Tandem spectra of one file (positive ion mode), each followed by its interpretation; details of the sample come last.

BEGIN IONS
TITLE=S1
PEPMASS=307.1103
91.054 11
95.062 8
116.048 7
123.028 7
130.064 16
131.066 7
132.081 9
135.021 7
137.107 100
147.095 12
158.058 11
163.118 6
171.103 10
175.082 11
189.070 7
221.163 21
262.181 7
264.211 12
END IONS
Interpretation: Fragments with one fitting formula: 137.107 C8H13N2+, 91.054 C7H7+. Retention 154 s.

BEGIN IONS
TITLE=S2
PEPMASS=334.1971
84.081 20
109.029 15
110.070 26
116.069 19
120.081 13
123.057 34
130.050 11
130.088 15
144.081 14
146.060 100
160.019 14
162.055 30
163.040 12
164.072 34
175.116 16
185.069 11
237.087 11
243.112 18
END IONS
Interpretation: Fragments with one fitting formula: 130.050 C5H8NO3+, 120.081 C8H10N+. Retention 164 s.

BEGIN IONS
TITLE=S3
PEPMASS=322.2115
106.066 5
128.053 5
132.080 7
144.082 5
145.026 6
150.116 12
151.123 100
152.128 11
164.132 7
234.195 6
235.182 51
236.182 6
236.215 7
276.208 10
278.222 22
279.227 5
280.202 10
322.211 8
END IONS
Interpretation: Neutral losses: C2H2O to 280.202, CO2 to 278.222. Fragments with one fitting formula: 151.123 C9H15N2+. Retention 170 s.

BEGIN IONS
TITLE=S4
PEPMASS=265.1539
89.038 30 C7H5+
95.060 4
103.053 5
104.056 3
106.043 8
110.069 4
117.033 66 C8H5O+
117.058 4
118.037 6
120.080 13 C8H10N+
134.034 11
135.042 4
145.029 100 C9H5O2+
146.033 10
149.059 31 C9H9O2+
150.062 7
177.057 44
178.068 4
END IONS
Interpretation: Ion C14H21N2O3+, likely [M+H]+ of C14H20N2O3; structure open. A better scan would help confirm this. Retention 176 s.

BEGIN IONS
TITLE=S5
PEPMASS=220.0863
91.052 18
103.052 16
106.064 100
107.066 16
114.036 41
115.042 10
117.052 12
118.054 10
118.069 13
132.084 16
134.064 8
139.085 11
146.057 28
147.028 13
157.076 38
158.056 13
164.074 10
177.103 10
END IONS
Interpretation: Unassigned. Retention 182 s.

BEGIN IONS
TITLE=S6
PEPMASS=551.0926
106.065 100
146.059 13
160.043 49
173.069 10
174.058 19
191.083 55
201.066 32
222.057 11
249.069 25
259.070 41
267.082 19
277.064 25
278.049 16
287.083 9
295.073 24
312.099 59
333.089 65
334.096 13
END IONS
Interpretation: Fragments with one fitting formula: 146.059 C9H8NO+, 106.065 C7H8N+. Retention 184 s.

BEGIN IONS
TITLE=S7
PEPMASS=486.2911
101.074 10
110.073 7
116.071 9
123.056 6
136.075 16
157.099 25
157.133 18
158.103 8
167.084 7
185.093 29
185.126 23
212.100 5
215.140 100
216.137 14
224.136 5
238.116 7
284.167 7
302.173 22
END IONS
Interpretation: Tentative composition C22H40N5O7+. A better scan would help confirm this. Retention 185 s.

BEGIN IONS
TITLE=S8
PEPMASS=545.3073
93.076 4
98.059 6
123.057 21
126.056 12 C6H8NO2+
136.074 5
145.097 4
167.118 4 C9H15N2O+
195.112 4
201.116 4
213.090 4
213.125 100 C13H15N3+•
214.126 15
236.141 11 C14H20O3+•
274.150 4 C10H20N5O4+
288.139 4 C20H18NO+
310.176 57 C15H24N3O4+
311.178 13
313.178 4
END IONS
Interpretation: Ion C27H41N6O6+, likely [M+H]+ of C27H40N6O6; structure open. Retention 192 s.

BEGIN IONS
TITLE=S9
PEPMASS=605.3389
116.070 66 C5H10NO2+
215.140 46
218.102 52 C9H16NO5+
229.154 61 C11H21N2O3+
236.113 48 C9H18NO6+
251.139 43 C13H19N2O3+
265.154 30 C14H21N2O3+
269.149 38 C13H21N2O4+
279.131 59
293.152 61
295.164 66 C15H23N2O4+
297.146 39 C17H19N3O2+•
313.176 82 C15H25N2O5+
323.159 73 C16H23N2O5+
331.184 100
341.170 63 C16H25N2O6+
359.182 66
406.236 54
END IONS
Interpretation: Ion C27H49N4O11+, likely [M+H]+ of C27H48N4O11; structure open. Likely class: Carboxylic acids and derivatives. Retention 204 s.

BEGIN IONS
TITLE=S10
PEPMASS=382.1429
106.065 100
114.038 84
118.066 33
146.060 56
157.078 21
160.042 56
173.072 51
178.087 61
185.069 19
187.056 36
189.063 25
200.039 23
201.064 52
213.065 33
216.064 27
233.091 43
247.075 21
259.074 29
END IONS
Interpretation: Fragments with one fitting formula: 106.065 C7H8N+. Retention 207 s.

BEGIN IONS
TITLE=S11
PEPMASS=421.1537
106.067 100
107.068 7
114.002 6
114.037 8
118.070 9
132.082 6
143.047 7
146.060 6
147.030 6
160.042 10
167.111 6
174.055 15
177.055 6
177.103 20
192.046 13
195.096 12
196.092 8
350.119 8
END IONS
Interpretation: Ion C19H25N4O5S+, likely [M+H]+ of C19H24N4O5S; structure open. Retention 212 s.

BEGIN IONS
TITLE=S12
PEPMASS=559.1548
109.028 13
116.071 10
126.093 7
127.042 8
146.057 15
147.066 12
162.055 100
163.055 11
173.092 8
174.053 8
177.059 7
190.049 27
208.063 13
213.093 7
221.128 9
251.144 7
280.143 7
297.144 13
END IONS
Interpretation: Fragments with one fitting formula: 173.092 C7H13N2O3+, 147.066 C7H7N4+, 109.028 C6H5O2+. Retention 219 s.

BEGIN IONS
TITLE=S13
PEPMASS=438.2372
119.050 20
120.084 6
129.139 7 C7H17N2+
146.168 8
147.044 100 C9H7O2+ coumaroyl acylium
148.045 10
183.154 4
203.118 9 C12H15N2O+
204.101 69 C12H14NO2+ (*CCCNC(=O)C=Cc1ccc(O)cc1)
205.109 11 C12H15NO2+•
215.132 4
247.080 4
275.173 20
276.185 5
292.204 19
294.214 4
350.105 4
421.221 4
END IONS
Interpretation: Likely Dicoumaroyl Spermidine, O=C(C=Cc1ccc(O)cc1)NCCCCNCCCNC(=O)C=Cc1ccc(O)cc1 (C25H31N3O4, [M+H]+). A better scan would help confirm this. Retention 219 s.
Chance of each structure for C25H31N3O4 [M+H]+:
Dicoumaroyl Spermidine, O=C(C=Cc1ccc(O)cc1)NCCCCNCCCNC(=O)C=Cc1ccc(O)cc1, p=73%
none of these, p=27%

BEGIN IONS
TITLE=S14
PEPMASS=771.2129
168.068 4
175.040 12
207.066 100 C11H11O4+
208.068 10
249.077 9
263.138 5
283.056 11
295.165 4
337.064 5
351.108 6 C17H19O8+
367.098 6
369.116 10
385.084 6
561.147 3
585.139 5
615.142 5
681.177 7
705.190 6
END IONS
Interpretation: Composition C37H39O18+; not identified further. A better scan would help confirm this. Retention 221 s.

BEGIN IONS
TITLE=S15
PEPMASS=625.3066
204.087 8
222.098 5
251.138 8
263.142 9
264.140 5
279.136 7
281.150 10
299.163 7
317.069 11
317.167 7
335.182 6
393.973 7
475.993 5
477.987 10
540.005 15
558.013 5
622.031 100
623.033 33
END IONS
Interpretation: Ion C29H45N4O11+, likely [M+H]+ of C29H44N4O11; structure open. Much of the strong signal is not assigned to this ion. Retention 228 s.

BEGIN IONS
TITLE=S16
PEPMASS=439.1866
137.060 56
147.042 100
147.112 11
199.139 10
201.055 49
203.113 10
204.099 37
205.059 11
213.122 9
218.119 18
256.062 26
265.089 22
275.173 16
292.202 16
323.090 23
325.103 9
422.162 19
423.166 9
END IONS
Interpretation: Tentative composition C24H27N2O6+. A better scan would help confirm this. Retention 234 s.

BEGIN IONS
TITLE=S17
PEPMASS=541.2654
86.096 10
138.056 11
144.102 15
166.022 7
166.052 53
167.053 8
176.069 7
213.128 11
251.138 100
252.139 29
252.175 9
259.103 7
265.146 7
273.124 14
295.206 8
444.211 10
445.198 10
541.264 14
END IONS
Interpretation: Fragments with one fitting formula: 144.102 C7H14NO2+, 86.096 C5H12N+. Retention 244 s.

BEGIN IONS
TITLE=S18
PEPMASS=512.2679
126.021 17 C2H8NO3S+
171.116 12 C13H15+
177.055 12 C10H9O3+
197.134 11
199.147 18 C15H19+
209.131 100 C16H17+
210.137 35
211.151 10 C13H23S+
213.124 20
215.143 10 C15H19O+
227.147 25 C13H23OS+
275.178 10 C21H23+
315.216 14 C17H31O5+
333.223 43
334.223 18
351.232 25 C24H31O2+
458.235 17 C26H36NO4S+
476.246 14 C26H38NO5S+
END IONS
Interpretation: Ion C26H42NO7S+, likely [M+H]+ of C26H41NO7S; structure open. Likely class: Steroids and steroid derivatives. Retention 252 s.
Chance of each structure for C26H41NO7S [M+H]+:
CC(CCC(=O)NCCS(=O)(=O)O)C1CCC2C3C(O)CC4=CC(=O)CCC4(C)C3CC(O)C12C (in silico), p=11%
none of these, p=89%

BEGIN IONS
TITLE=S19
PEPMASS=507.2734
85.029 30 C4H5O2+
119.087 13
126.022 35 C2H8NO3S+
137.094 16
144.102 35 C7H14NO2+
162.111 15
169.133 15 C9H17N2O+
175.149 31 C13H19+
185.135 43 C11H21S+
195.006 17
203.143 43 C14H19O+
214.157 18
221.152 68 C14H21O2+
331.195 20 C20H29NOS+•
381.274 27 C21H37N2O4+
382.261 100 C18H40NO5S+
383.259 17
507.271 57 C23H43N2O8S+ precursor
END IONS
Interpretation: Tentative composition C23H43N2O8S+. Retention 253 s.
Chance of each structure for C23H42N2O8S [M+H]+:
C[N+](C)(C)CC(CC(=O)[O-])OC(=O)CCCCCCCC=CCCCC(=O)NCCS(=O)(=O)O (in silico), p=16%
none of these, p=84%

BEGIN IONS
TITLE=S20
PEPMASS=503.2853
109.067 12
112.111 15 C7H14N+
116.070 15 C5H10NO2+
120.082 22
126.023 12
134.091 9 C4H12N3O2+
141.139 12 C8H17N2+
161.133 10 C12H17+
169.130 28
173.130 10
177.056 14 C13H7N+•
213.159 100 C11H21N2O2+
214.159 30 C15H20N+
221.150 12 C9H21N2O4+
241.151 16 C7H21N4O5+
248.137 15
263.142 16 C19H19O+
382.246 9
END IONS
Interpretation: Ion C26H39N4O6+, likely [M+H]+ of C26H38N4O6; structure open. A better scan would help confirm this. Retention 253 s.

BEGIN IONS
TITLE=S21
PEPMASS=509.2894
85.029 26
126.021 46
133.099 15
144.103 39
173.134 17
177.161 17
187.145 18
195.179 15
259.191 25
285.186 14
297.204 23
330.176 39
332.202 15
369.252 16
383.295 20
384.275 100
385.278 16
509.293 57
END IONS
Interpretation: Unknown. Retention 264 s.

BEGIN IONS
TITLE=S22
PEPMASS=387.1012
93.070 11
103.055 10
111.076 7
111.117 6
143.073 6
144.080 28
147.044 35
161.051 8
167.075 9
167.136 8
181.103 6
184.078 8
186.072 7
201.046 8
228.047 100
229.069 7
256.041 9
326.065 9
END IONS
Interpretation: Fragments with one fitting formula: 144.080 C10H10N+, 93.070 C7H9+. Retention 267 s.

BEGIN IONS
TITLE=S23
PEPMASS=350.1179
106.063 28
107.067 11
114.038 50 C5H8NS+
115.038 5
117.077 7
142.035 6
146.059 6 C9H8NO+
160.042 100 C6H10NO2S+
161.047 10
163.086 6 C9H11N2O+
164.069 7
174.055 6 C10H8NO2+
185.073 14 C8H13N2OS+
189.071 6
194.096 6
201.065 12 C11H9N2O2+
217.068 5 C13H13OS+
259.075 10
END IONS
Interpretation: Likely Ampicillin, CC1(C)SC2C(NC(=O)C(N)c3ccccc3)C(=O)N2C1C(=O)O or a close isomer (C16H19N3O4S, [M+H]+). Likely class: Lactams. Retention 268 s.
Chance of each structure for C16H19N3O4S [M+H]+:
Ampicillin, CC1(C)SC2C(NC(=O)C(N)c3ccccc3)C(=O)N2C1C(=O)O, p=86%
none of these, p=14%

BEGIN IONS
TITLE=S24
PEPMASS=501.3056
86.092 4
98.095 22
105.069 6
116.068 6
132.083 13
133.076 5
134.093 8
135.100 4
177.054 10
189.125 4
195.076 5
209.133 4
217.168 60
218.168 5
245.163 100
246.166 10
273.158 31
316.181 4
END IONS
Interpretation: Tentative composition C27H41N4O5+. A better scan would help confirm this. Retention 271 s.

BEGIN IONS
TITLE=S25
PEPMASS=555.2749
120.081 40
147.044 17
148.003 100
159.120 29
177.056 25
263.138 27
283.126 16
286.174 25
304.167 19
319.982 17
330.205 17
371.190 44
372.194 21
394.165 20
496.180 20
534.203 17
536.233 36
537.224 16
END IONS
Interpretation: Fragments with one fitting formula: 120.081 C8H10N+. Retention 273 s.

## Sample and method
Source: Mus musculus
Mass spectrometer: maXis
Study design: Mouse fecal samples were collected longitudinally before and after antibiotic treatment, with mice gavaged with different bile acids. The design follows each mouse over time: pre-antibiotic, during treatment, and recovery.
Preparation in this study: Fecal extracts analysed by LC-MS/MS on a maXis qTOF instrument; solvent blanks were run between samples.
Run details: treatment: antibiotics (ampicillin, vancomycin, neomycin, metronidazole) and bile acid gavage; method: maXis qTOF, LC-MS/MS; time: week 1; material: feces
Title: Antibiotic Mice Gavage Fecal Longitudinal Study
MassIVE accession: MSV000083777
